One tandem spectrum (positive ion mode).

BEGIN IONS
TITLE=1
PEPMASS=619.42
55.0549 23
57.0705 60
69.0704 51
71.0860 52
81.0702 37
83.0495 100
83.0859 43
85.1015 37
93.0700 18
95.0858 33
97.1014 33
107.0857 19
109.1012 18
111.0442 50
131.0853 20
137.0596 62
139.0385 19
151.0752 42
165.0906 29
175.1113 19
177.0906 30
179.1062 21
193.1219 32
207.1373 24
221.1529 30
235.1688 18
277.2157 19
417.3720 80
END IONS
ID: Low-mass fragments fit 131.0853 C10H11+, 111.0442 C6H7O2+, 109.1012 C8H13+, 107.0857 C8H11+, 97.1014 C7H13+, 95.0858 C7H11+, 93.0700 C7H9+, 85.1015 C6H13+, 83.0859 C6H11+, 83.0495 C5H7O+, 81.0702 C6H9+, 71.0860 C5H11+, 69.0704 C5H9+, 57.0705 C4H9+, 55.0549 C4H7+. No formula scored well. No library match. RT 8.2 min.

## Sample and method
Sample origin: Euphorbiaceae
Instrument: Q-Exactive Plus
Study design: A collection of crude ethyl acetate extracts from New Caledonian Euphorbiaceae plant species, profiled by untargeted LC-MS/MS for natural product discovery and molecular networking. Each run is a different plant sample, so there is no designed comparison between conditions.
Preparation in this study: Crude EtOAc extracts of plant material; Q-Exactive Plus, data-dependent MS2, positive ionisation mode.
Material: plant crude extract
Extract: ethyl acetate
Method: Q-Exactive Plus, ddMS2, positive mode
Setting: New Caledonia
Title: New Caledonian Euphorbiaceae part1
Keywords: euphorbiaceae, new-caledonia
